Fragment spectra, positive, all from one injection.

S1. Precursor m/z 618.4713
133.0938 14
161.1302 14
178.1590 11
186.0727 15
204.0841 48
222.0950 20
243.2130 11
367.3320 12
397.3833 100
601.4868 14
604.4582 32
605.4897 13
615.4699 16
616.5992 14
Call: Tentative composition C37H64NO6+. Elutes at 11.1 min.

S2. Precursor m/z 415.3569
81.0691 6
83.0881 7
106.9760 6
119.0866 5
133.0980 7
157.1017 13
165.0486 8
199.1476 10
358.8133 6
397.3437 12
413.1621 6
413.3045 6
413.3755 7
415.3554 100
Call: Tentative composition C28H47O2+. Elutes at 11.4 min.

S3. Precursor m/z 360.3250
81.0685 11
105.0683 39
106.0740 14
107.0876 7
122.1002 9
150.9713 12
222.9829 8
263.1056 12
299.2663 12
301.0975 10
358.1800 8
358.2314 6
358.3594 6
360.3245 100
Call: Composition C24H42NO+; not identified further. A better scan would help confirm this. Elutes at 11.1 min.

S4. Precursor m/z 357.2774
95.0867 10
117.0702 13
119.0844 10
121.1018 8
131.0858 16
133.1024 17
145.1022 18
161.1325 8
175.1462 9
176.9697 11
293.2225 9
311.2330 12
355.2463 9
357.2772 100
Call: Composition C24H37O2+; not identified further. Elutes at 11.3 min.

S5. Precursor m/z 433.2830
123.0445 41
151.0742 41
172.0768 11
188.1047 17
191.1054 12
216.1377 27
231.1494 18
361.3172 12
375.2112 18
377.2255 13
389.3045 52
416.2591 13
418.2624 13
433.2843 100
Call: Ion C28H37N2O2+, likely [M+H]+ of C28H36N2O2; structure open. Elutes at 10.9 min.

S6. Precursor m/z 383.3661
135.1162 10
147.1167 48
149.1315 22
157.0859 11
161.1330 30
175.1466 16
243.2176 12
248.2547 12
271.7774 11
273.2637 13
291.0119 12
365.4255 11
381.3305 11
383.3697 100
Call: Low-mass fragments fit 161.1330 C12H17+, 157.0859 C8H13O3+, 149.1315 C11H17+, 147.1167 C11H15+, 135.1162 C10H15+. Tentative formulas, best first: C28H47+ 0.17. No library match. Elutes at 10.9 min.

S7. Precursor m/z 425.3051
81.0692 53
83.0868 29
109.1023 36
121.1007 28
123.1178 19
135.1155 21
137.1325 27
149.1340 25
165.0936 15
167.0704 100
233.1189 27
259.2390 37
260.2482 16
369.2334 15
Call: Tentative composition C28H41O3+. Elutes at 11.2 min.

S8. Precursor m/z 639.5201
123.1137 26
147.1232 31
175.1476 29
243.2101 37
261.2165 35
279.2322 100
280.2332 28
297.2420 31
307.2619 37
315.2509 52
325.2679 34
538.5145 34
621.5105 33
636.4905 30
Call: Tentative composition C38H71O7+. This ion alone may not settle the call. Much of the strong signal is not assigned to this ion. Elutes at 10.8 min.

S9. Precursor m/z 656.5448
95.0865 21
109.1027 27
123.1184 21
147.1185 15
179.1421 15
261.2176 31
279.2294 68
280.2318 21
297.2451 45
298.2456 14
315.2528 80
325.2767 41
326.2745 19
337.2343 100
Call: Tentative composition C38H74NO7+. A better scan would help confirm this. Elutes at 10.8 min.

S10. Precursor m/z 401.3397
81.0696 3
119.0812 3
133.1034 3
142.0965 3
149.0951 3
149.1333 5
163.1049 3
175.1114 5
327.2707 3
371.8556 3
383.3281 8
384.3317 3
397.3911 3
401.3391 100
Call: Tentative composition C27H45O2+. Elutes at 11.1 min.

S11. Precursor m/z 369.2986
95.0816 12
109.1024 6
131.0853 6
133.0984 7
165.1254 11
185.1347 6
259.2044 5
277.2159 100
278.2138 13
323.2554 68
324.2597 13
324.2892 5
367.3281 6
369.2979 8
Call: Tentative composition C22H41O4+. A better scan would help confirm this. Much of the strong signal is not assigned to this ion. Elutes at 11.1 min.

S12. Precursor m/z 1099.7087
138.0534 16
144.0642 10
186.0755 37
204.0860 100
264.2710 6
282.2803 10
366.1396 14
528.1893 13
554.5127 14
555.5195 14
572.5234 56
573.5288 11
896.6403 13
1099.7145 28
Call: Tentative composition C54H103N2O20+. Elutes at 11.0 min.
Assigned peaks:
  186.0755: C8H12NO4+
  204.0860: C8H14NO5+
  366.1396: C14H24NO10+
  1099.7145: C54H103N2O20+ (precursor)

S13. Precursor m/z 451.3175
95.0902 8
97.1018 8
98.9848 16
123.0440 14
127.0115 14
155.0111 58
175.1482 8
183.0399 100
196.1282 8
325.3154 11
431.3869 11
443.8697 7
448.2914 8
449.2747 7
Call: Low-mass fragments fit 123.0440 C7H7O2+, 97.1018 C7H13+. No confident formula. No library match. Elutes at 11.3 min.

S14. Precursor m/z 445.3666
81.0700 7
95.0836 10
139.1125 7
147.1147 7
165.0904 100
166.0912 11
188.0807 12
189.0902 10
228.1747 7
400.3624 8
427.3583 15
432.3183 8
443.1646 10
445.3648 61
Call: Ion C29H49O3+, likely [M+H]+ of C29H48O3; structure open. Likely class: Prenol lipids. Elutes at 11.3 min.
Assigned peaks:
  81.0700: C6H9+
  165.0904: C10H13O2+
  189.0902: C12H13O2+
  427.3583: C29H47O2+ loss of H2O
  445.3648: C29H49O3+ (precursor)

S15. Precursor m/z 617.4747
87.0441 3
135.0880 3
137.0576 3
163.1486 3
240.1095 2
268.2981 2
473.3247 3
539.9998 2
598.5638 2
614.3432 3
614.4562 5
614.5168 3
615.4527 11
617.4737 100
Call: Tentative composition C36H66NaO6+. A better scan would help confirm this. Elutes at 11.2 min.

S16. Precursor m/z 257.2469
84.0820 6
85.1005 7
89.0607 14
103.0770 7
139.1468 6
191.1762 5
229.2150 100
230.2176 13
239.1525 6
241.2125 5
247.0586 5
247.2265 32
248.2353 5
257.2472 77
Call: Tentatively Ethyl myristate, CCCCCCCCCCCCCC(=O)OCC or a related isomer (C16H32O2, [M+H]+). Likely class: Fatty Acyls. A better scan would help confirm this. Elutes at 11.4 min.
Chance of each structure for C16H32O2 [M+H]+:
  Ethyl myristate, CCCCCCCCCCCCCC(=O)OCC, p=0.12
  other, p=0.88
Assigned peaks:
  85.1005: C6H13+
  139.1468: C10H19+
  229.2150: C14H29O2+ loss of C2H4
  257.2472: C16H33O2+ (precursor)

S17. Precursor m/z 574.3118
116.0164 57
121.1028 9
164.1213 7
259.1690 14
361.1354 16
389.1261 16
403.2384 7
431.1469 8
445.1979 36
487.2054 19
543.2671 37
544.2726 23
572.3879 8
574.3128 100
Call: Neutral losses: CH5N to 543.2671. No confident formula. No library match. Elutes at 11.3 min.

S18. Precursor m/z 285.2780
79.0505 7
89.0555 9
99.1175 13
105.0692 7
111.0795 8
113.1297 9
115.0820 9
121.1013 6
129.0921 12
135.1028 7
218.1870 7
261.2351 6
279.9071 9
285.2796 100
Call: Tentative composition C18H37O2+. A better scan would help confirm this. Elutes at 11.3 min.

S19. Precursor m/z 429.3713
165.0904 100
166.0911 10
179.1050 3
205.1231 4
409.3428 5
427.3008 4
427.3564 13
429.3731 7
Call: Composition C29H49O2+; not identified further. A better scan would help confirm this. Elutes at 11.1 min.
Assigned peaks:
  165.0904: C10H13O2+
  429.3731: C29H49O2+ (precursor)

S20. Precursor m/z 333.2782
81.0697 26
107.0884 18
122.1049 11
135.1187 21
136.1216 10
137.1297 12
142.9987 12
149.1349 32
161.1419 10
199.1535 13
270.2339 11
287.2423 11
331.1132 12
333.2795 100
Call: Composition C22H37O2+; not identified further. Much of the strong signal is not assigned to this ion. Elutes at 11.4 min.

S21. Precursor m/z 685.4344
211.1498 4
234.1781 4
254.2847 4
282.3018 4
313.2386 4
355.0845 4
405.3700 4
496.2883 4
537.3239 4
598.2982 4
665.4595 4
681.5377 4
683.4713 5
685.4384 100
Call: Tentative composition C42H63NaO4P+. This ion alone may not settle the call. Elutes at 11.4 min.

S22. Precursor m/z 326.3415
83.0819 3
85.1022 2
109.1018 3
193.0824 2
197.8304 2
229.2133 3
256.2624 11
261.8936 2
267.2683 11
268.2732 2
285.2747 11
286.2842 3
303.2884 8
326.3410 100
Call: Tentative composition C21H44NO+. Elutes at 11.2 min.

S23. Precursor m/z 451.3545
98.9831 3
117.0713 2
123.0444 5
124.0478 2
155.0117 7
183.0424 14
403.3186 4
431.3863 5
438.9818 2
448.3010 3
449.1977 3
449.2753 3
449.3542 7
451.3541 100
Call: Composition C29H48NaO2+; not identified further. This ion alone may not settle the call. Elutes at 11.3 min.

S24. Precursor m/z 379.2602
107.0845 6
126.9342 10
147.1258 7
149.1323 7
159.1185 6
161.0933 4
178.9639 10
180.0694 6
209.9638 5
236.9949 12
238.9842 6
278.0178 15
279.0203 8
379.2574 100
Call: Composition C24H36NaO2+; not identified further. This ion alone may not settle the call. Elutes at 11.3 min.

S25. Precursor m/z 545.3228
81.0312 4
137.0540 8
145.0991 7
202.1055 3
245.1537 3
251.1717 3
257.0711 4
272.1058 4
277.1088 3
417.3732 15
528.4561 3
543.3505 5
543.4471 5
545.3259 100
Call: No confident formula. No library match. Elutes at 11.1 min.

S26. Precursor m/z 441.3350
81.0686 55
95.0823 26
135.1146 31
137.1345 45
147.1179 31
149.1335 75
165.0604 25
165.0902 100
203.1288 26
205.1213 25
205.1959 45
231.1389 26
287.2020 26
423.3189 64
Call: Tentative composition C29H45O3+. Elutes at 11.4 min.

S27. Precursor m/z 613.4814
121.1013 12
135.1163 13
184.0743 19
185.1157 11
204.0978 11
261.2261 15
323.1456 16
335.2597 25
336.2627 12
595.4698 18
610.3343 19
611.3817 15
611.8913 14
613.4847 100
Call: Neutral losses: H2O to 595.4698. Low-mass fragments fit 135.1163 C10H15+, 121.1013 C9H13+. No confident formula. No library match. Elutes at 11.4 min.

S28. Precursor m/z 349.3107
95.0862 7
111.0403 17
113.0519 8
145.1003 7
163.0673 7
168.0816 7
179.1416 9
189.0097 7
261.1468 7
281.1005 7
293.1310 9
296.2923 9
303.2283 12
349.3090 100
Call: Tentative composition C23H41O2+. A better scan would help confirm this. Elutes at 11.4 min.

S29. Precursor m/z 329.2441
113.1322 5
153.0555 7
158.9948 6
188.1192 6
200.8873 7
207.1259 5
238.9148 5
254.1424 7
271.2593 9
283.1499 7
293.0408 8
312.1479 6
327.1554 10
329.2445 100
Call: Composition C20H34NaO2+; not identified further. This ion alone may not settle the call. Elutes at 11.1 min.

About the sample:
Species: Mus musculus
Acquired on: maXis
Health: autism spectrum disorder model
Project: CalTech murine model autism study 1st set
